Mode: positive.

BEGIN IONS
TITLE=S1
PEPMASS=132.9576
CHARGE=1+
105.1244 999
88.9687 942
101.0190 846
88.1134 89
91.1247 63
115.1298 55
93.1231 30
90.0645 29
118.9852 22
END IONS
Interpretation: Reads as inorganic or metal-containing ion. This scan alone may not settle the call. Observed at 621 s.

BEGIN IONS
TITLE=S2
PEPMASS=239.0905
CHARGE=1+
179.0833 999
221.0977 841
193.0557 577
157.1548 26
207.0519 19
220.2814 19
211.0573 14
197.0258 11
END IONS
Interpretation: Tentative composition C12H15O5+. This scan alone may not settle the call. Much of the strong signal is not assigned to this ion. Observed at 621 s.

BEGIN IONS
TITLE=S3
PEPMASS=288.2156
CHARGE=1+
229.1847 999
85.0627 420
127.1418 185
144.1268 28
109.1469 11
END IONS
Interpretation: Tentative composition C15H30NO4+. This scan alone may not settle the call. Much of the strong signal is not assigned to this ion. Observed at 622 s.

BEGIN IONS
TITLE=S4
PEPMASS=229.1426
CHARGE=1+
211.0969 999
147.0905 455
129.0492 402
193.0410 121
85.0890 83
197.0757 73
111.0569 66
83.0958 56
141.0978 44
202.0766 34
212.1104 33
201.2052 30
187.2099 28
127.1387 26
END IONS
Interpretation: The ion is C12H21O4+. This scan alone may not settle the call. Much of the strong signal is not assigned to this ion. Observed at 622 s.

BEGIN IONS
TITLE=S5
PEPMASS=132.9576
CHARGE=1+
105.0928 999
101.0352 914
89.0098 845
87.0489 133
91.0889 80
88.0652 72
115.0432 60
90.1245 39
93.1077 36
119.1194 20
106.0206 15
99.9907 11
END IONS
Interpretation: Reads as inorganic or metal-containing ion. This scan alone may not settle the call. Observed at 622 s.

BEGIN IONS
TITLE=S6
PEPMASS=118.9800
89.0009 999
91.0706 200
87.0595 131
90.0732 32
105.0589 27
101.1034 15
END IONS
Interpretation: Reads as inorganic or metal-containing ion. This scan alone may not settle the call. Observed at 622 s.

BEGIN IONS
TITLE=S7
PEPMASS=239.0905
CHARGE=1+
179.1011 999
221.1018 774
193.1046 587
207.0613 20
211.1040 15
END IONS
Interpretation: Tentative composition C12H15O5+. This scan alone may not settle the call. Much of the strong signal is not assigned to this ion. Observed at 622 s.

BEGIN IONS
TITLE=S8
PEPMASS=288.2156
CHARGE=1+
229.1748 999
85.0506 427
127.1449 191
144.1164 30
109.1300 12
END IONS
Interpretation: Tentative composition C15H30NO4+. This scan alone may not settle the call. Much of the strong signal is not assigned to this ion. Observed at 623 s.

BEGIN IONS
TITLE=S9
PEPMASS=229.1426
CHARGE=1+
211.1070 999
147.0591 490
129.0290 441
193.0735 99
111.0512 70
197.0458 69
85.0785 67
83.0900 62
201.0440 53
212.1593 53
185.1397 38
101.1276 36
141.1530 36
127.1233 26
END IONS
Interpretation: The ion is C12H21O4+. This scan alone may not settle the call. Much of the strong signal is not assigned to this ion. Observed at 623 s.

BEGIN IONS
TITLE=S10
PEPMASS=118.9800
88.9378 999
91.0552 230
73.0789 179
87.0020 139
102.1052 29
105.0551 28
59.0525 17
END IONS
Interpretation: Reads as inorganic or metal-containing ion. This scan alone may not settle the call. Observed at 623 s.

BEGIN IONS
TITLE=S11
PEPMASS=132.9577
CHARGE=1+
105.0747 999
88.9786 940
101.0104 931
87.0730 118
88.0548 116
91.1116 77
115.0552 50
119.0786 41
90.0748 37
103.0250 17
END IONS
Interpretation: Reads as inorganic or metal-containing ion. This scan alone may not settle the call. Observed at 623 s.

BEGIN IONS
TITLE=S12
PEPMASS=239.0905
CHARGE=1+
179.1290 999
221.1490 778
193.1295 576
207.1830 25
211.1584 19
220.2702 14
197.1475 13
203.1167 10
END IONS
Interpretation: Tentative composition C12H15O5+. This scan alone may not settle the call. Much of the strong signal is not assigned to this ion. Observed at 624 s.

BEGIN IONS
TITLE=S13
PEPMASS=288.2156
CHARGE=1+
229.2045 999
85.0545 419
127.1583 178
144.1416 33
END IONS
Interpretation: Tentative composition C15H30NO4+. This scan alone may not settle the call. Observed at 624 s.

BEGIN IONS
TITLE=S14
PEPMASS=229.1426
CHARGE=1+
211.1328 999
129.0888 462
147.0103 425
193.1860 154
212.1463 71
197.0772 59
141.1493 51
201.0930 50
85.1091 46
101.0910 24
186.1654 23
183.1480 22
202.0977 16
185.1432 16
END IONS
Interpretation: Tentative composition C12H21O4+. This scan alone may not settle the call. Much of the strong signal is not assigned to this ion. Observed at 624 s.

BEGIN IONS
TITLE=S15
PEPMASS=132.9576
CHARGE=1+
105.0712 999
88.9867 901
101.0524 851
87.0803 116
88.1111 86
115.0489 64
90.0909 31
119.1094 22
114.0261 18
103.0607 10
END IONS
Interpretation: Reads as inorganic or metal-containing ion. This scan alone may not settle the call. Observed at 625 s.

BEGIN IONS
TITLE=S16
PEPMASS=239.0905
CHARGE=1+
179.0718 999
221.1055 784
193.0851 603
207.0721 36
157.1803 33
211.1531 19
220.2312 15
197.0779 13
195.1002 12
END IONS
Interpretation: Tentative composition C12H15O5+. This scan alone may not settle the call. Observed at 625 s.
Chance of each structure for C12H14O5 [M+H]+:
0.11 3-carboxy-4-methyl-5-propylene-2-furanpropanoic acid, CC=Cc1oc(CCC(=O)O)c(C(=O)O)c1C
0.89 other
Peaks:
179.0718 C10H11O3+
193.0851 C11H13O3+

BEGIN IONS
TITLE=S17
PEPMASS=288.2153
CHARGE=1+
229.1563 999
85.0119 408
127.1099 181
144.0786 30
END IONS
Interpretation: Tentative composition C15H30NO4+. This scan alone may not settle the call. Much of the strong signal is not assigned to this ion. Observed at 625 s.

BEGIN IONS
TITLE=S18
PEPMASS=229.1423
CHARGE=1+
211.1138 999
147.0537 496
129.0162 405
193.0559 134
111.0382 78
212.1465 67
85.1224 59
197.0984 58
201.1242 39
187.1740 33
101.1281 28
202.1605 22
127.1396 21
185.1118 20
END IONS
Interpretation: The ion is C12H21O4+. This scan alone may not settle the call. Much of the strong signal is not assigned to this ion. Observed at 625 s.

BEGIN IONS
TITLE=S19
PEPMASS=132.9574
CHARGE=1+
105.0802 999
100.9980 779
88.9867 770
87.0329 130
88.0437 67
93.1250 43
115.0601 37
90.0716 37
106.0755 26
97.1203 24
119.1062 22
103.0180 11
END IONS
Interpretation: Reads as inorganic or metal-containing ion. This scan alone may not settle the call. Observed at 626 s.

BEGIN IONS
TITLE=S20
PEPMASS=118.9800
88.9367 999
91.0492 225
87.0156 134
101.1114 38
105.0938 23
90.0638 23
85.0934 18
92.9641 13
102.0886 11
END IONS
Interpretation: Reads as inorganic or metal-containing ion. This scan alone may not settle the call. Observed at 626 s.

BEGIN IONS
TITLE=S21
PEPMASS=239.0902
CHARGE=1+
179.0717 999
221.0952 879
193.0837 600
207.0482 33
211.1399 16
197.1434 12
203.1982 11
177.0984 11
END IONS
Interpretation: Tentative composition C12H15O5+. This scan alone may not settle the call. Observed at 626 s.

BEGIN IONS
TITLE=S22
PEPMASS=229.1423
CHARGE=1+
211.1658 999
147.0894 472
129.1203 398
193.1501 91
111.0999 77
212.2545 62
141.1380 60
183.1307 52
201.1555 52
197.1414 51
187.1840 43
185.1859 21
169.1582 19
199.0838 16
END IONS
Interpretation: Tentative composition C12H21O4+. This scan alone may not settle the call. Much of the strong signal is not assigned to this ion. Observed at 626 s.

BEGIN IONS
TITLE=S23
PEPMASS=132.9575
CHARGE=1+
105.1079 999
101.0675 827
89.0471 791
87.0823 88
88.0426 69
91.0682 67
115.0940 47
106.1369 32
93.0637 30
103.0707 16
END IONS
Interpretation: Reads as inorganic or metal-containing ion. This scan alone may not settle the call. Observed at 627 s.

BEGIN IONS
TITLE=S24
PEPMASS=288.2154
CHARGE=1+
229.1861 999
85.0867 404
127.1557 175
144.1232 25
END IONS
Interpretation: Tentative composition C15H30NO4+. This scan alone may not settle the call. Much of the strong signal is not assigned to this ion. Observed at 627 s.

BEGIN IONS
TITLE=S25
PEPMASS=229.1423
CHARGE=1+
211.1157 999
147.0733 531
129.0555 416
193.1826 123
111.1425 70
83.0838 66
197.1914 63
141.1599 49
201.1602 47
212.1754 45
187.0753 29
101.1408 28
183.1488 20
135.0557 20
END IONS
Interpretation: Tentative composition C12H21O4+. This scan alone may not settle the call. Much of the strong signal is not assigned to this ion. Observed at 628 s.

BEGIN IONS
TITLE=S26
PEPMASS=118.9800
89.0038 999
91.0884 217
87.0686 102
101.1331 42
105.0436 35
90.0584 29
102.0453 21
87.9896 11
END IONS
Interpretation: Reads as inorganic or metal-containing ion. This scan alone may not settle the call. Observed at 628 s.

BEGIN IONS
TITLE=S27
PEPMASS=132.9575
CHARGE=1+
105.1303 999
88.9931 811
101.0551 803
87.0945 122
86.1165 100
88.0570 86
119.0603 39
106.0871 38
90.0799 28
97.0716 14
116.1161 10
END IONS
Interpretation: Reads as inorganic or metal-containing ion. This scan alone may not settle the call. Observed at 628 s.

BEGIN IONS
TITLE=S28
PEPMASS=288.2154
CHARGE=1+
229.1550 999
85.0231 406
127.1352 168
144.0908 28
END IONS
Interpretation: Tentative composition C15H30NO4+. This scan alone may not settle the call. Much of the strong signal is not assigned to this ion. Observed at 628 s.

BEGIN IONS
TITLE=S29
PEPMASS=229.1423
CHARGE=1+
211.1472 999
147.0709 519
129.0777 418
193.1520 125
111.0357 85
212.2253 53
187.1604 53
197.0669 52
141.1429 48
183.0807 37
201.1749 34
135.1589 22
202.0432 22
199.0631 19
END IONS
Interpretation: The ion is C12H21O4+. This scan alone may not settle the call. Much of the strong signal is not assigned to this ion. Observed at 629 s.

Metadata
Organism or sample type: Homo sapiens
Mass spectrometer: LTQ Orbitrap Velos (Thermo Scientific)
Preparation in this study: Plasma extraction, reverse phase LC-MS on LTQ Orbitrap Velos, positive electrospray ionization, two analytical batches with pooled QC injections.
Material: maternal plasma
Data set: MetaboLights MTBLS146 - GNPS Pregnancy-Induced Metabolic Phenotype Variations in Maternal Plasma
Tags: Homo sapiens
